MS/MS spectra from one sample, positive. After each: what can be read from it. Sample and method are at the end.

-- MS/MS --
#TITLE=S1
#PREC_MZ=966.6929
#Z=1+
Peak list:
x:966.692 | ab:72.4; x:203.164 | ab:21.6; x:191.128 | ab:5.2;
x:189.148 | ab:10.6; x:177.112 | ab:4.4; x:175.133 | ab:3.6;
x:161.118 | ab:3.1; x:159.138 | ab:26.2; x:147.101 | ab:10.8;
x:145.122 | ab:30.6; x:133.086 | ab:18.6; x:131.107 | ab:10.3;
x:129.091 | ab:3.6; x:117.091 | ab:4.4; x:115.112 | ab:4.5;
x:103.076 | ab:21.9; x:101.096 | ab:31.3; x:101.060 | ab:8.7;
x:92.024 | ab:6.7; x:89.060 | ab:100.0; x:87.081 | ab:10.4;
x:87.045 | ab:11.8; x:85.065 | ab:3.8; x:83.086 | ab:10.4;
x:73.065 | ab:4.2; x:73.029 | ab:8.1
By mass alone: 103.076 C5H11O2+, 101.096 C6H13O+, 89.060 C4H9O2+. Formula: undetermined. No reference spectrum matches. RT = 140 s

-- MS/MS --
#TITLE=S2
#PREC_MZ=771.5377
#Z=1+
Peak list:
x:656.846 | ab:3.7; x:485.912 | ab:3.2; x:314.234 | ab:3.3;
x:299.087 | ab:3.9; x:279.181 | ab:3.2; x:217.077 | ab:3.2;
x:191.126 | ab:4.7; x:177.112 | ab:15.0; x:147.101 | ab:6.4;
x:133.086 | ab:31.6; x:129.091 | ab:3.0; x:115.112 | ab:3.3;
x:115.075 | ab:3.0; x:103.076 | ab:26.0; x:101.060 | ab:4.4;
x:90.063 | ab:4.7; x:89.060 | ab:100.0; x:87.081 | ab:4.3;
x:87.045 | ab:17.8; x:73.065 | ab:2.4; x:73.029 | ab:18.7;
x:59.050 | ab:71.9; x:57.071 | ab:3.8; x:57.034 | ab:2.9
By mass alone: 103.076 C5H11O2+, 89.060 C4H9O2+, 73.029 C3H5O2+. Formula: undetermined. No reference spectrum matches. RT = 137 s

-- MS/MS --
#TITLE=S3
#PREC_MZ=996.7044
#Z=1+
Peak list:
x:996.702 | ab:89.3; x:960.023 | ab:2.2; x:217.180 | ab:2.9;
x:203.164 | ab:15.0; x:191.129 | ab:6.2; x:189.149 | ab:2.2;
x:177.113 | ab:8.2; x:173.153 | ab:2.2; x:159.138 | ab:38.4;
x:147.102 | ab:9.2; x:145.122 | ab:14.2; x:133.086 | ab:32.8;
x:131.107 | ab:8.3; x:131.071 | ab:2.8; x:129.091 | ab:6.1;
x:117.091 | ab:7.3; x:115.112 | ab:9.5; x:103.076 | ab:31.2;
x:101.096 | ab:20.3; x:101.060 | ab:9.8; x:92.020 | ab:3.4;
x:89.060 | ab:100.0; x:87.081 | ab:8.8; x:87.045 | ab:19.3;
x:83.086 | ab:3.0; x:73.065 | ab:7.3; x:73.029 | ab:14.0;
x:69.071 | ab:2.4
By mass alone: 133.086 C6H13O3+, 103.076 C5H11O2+, 89.060 C4H9O2+. Formula: undetermined. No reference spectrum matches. RT = 134 s

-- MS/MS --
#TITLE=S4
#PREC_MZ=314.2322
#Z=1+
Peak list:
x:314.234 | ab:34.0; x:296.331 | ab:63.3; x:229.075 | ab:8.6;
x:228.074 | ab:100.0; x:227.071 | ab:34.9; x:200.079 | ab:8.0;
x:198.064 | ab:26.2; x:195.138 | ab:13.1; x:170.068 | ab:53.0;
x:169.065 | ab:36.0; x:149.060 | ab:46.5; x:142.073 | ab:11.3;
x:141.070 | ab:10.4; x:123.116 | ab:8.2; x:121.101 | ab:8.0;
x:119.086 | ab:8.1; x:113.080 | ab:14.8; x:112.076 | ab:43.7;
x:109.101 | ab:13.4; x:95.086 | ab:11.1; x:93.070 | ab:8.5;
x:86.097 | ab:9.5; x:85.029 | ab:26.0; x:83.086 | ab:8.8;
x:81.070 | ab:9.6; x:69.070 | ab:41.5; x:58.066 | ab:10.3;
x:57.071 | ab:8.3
Best ion formula, uncertain: C17H32NO4+. A better scan would help confirm this. RT = 136 s

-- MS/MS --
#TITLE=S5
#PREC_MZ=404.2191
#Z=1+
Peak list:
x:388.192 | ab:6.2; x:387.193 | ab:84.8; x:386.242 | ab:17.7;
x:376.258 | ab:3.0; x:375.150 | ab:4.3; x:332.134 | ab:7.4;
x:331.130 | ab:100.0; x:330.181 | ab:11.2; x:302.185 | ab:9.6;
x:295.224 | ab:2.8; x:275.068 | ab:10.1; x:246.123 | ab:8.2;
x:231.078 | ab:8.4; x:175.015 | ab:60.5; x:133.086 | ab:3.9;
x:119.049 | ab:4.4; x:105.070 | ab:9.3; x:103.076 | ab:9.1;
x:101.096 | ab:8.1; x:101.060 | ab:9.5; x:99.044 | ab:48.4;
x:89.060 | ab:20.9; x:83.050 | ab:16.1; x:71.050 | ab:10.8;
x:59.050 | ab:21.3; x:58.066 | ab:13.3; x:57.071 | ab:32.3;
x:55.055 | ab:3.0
By mass alone: 99.044 C5H7O2+, 89.060 C4H9O2+, 83.050 C5H7O+. Formula: undetermined. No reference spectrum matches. RT = 135 s

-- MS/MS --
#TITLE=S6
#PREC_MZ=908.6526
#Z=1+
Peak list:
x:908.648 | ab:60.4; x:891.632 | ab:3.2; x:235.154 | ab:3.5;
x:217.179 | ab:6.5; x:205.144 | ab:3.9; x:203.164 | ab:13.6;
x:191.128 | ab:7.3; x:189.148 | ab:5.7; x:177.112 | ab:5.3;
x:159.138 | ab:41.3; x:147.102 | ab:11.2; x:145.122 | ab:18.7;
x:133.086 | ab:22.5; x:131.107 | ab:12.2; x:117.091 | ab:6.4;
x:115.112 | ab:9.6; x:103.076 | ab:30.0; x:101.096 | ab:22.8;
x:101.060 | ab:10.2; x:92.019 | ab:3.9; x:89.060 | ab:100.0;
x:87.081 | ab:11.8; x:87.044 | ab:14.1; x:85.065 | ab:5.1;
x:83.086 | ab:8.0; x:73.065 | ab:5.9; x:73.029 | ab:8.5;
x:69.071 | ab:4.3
By mass alone: 103.076 C5H11O2+, 101.096 C6H13O+, 89.060 C4H9O2+. Formula: undetermined. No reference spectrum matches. RT = 138 s

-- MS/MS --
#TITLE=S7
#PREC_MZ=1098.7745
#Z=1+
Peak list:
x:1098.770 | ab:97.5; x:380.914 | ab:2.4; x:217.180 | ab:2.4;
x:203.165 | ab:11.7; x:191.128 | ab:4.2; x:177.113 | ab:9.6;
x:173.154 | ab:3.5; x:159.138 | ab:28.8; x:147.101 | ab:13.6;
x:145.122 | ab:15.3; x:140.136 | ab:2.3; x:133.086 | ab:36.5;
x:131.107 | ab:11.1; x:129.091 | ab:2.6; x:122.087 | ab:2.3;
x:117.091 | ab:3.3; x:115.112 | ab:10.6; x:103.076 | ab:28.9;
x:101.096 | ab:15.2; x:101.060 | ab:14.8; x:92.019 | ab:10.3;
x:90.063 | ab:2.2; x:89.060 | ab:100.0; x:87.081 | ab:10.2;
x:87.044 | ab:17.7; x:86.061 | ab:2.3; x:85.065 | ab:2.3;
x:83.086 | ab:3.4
Fragments: 133.086 C6H13O3+, 103.076 C5H11O2+, 89.060 C4H9O2+. Best ion formula, uncertain: C53H112NO21+. Estimated probability 0.56. RT = 136 s

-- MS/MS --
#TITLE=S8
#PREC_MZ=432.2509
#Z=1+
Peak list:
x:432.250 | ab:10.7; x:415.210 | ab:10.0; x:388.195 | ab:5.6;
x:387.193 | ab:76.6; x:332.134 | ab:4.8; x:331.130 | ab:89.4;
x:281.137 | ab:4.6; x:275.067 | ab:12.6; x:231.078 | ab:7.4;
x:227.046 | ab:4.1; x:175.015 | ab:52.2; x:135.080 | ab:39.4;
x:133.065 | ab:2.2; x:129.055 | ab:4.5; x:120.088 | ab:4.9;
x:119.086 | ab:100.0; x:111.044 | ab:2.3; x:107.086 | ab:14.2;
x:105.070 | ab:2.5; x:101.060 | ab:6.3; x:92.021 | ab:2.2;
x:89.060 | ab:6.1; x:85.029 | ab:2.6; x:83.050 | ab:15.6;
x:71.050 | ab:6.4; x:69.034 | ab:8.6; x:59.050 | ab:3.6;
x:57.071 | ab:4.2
By mass alone: 135.080 C9H11O+, 119.086 C9H11+, 83.050 C5H7O+. Formula: undetermined. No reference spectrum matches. RT = 139 s

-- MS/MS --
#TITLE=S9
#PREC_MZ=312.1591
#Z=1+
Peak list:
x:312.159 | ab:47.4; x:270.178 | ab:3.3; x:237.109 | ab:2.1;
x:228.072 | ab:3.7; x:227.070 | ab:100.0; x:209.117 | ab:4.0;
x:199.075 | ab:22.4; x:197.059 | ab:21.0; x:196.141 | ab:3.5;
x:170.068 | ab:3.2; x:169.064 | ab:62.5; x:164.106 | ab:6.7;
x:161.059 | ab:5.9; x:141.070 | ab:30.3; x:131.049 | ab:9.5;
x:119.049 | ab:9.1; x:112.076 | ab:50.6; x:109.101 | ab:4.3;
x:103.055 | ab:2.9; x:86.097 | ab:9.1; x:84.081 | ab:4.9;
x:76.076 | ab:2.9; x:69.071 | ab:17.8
Peaks explained: 199.075 C13H11O2+, 197.059 C13H9O2+, 169.064 C12H9O+, 141.070 C11H9+, 112.076 C6H10NO+, 69.071 C5H9+. The ion is C19H22NO3+. Class: Benzodioxoles. Estimated probability 1.00. RT = 134 s

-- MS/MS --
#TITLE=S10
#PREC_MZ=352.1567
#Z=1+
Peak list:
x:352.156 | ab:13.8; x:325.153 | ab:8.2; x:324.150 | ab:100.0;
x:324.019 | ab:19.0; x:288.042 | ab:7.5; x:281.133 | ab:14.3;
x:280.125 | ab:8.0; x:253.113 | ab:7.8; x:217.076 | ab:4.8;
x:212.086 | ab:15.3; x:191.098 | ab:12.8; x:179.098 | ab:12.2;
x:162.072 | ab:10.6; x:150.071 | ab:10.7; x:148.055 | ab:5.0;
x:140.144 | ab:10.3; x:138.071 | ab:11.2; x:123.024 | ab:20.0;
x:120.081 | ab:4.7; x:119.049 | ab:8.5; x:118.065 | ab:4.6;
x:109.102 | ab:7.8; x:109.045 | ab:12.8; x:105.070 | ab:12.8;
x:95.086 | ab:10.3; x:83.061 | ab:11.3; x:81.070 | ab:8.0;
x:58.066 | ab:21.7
By mass alone: 105.070 C8H9+, 95.086 C7H11+, 83.061 C4H7N2+. Formula: undetermined. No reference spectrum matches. RT = 141 s

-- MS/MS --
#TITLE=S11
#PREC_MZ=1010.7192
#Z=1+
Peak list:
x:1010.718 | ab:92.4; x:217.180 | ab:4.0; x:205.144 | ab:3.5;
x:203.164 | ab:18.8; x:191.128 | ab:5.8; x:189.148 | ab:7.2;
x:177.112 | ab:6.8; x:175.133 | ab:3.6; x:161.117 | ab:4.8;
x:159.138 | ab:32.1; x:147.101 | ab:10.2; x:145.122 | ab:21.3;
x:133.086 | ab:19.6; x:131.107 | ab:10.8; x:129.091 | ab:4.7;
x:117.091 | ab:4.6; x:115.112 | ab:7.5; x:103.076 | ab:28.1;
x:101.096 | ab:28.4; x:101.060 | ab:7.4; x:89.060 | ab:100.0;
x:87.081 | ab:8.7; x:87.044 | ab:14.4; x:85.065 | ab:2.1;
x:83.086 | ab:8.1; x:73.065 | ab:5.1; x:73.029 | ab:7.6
By mass alone: 103.076 C5H11O2+, 101.096 C6H13O+, 89.060 C4H9O2+. Formula: undetermined. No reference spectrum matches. RT = 138 s

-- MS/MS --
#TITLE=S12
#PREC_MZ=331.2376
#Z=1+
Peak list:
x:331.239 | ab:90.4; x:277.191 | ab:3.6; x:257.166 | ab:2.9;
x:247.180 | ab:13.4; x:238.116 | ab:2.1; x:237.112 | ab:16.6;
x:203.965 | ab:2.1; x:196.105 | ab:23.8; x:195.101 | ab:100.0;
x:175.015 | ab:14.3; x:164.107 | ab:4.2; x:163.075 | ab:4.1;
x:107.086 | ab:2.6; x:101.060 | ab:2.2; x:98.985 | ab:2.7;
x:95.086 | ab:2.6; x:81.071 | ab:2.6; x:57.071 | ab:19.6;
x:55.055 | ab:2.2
Best ion formula, uncertain: C20H31N2O2+. A better scan would help confirm this. Much of the strong signal is not assigned to this ion. RT = 141 s

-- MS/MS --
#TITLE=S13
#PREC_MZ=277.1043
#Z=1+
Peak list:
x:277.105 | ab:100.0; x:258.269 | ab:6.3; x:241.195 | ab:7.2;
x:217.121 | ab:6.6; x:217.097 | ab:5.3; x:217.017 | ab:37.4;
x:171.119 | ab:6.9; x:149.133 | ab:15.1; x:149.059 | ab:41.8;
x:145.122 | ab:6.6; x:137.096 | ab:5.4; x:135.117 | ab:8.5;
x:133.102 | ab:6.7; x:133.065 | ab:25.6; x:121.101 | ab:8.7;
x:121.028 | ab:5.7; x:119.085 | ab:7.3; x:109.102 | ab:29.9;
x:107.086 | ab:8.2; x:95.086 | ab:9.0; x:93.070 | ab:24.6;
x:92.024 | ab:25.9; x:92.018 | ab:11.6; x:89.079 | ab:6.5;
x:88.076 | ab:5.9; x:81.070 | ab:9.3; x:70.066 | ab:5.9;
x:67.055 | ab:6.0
By mass alone: 133.065 C9H9O+, 109.102 C8H13+, 92.024 C4H2N3+. Formula: undetermined. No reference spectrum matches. RT = 136 s

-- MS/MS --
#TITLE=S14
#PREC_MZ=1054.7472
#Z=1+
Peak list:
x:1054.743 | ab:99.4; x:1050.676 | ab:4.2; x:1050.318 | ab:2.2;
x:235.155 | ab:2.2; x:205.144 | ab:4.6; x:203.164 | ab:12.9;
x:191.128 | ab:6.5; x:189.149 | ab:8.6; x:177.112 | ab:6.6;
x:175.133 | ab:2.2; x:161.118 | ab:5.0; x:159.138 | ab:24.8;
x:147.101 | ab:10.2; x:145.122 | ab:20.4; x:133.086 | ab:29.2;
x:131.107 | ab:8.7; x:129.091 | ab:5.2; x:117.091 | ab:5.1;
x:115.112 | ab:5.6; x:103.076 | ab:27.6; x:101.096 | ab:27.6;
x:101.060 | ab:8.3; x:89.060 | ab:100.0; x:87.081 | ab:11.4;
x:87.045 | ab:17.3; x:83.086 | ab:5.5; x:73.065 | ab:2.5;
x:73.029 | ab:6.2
By mass alone: 133.086 C6H13O3+, 101.096 C6H13O+, 89.060 C4H9O2+. Formula: undetermined. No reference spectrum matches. RT = 136 s

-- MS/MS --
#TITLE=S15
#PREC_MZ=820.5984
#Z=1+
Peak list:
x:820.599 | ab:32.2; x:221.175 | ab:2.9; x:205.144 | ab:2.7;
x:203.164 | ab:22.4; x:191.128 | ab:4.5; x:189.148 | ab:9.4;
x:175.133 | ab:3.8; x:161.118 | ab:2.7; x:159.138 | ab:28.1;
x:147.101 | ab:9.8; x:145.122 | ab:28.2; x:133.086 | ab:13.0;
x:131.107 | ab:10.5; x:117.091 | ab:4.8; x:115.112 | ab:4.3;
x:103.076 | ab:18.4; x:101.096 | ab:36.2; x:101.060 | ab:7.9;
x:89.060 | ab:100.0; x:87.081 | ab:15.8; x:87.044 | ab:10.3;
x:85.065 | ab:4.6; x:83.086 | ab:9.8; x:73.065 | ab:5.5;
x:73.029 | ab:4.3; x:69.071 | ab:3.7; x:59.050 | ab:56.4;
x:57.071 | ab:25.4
Fragment formulas: 159.138 C9H19O2+, 145.122 C8H17O2+, 101.096 C6H13O+, 89.060 C4H9O2+, 59.050 C3H7O+, 57.071 C4H9+. Best ion formula, uncertain: C40H86NO15+. Estimated probability 0.58. RT = 141 s

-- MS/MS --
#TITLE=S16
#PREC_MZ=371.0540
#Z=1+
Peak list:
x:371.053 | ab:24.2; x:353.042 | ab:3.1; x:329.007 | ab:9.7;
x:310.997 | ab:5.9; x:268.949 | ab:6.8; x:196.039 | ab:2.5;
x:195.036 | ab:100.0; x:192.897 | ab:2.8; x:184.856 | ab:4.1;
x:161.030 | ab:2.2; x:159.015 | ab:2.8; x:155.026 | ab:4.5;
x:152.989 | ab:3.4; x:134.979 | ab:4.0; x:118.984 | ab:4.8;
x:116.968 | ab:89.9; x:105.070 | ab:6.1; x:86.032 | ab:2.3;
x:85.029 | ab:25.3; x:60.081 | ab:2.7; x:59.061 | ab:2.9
Likely metal adduct ion. Estimated probability 0.78. RT = 136 s

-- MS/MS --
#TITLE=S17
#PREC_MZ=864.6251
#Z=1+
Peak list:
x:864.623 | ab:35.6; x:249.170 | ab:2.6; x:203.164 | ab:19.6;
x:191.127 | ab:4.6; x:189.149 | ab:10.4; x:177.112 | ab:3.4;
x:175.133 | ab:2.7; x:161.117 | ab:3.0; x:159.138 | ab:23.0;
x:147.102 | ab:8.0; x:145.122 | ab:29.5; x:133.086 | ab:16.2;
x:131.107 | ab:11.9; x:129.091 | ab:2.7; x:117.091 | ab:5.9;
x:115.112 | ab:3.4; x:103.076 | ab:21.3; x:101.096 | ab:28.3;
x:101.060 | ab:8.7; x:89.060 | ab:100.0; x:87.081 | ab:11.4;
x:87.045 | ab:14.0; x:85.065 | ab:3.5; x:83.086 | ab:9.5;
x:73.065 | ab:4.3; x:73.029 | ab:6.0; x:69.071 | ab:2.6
By mass alone: 103.076 C5H11O2+, 101.096 C6H13O+, 89.060 C4H9O2+. Formula: undetermined. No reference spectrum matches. RT = 138 s

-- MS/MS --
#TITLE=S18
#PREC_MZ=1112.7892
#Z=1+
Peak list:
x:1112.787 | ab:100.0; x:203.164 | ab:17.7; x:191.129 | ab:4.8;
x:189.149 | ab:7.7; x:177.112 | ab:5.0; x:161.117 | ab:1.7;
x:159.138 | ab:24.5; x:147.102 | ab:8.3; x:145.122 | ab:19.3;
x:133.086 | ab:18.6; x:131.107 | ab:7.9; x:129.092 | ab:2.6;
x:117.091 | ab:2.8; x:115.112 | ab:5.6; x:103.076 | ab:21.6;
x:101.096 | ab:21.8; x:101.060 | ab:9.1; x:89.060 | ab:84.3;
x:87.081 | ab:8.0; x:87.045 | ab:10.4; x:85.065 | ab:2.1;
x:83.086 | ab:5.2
By mass alone: 103.076 C5H11O2+, 101.096 C6H13O+, 89.060 C4H9O2+. Formula: undetermined. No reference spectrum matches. RT = 140 s

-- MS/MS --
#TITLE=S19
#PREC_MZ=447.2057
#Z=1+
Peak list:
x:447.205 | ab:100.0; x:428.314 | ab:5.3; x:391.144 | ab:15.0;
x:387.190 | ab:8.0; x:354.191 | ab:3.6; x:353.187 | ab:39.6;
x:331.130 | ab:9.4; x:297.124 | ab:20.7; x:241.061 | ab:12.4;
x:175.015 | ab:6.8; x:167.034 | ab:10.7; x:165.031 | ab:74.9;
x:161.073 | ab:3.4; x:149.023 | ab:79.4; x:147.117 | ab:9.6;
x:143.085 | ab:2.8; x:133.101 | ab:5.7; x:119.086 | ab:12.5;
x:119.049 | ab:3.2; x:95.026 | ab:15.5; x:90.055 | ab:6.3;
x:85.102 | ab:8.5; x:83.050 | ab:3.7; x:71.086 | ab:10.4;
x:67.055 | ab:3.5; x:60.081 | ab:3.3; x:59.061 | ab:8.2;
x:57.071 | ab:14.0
Neutral losses: C4H8 to 391.144. By mass alone: 119.086 C9H11+, 85.102 C6H13+, 71.086 C5H11+. Formula: undetermined. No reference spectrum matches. RT = 141 s

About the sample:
Species: Homo sapiens
Mass spectrometer: Q-Exactive MS
Study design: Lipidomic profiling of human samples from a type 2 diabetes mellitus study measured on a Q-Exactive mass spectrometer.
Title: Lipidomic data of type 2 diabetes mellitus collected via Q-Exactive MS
Keywords: metabolomics
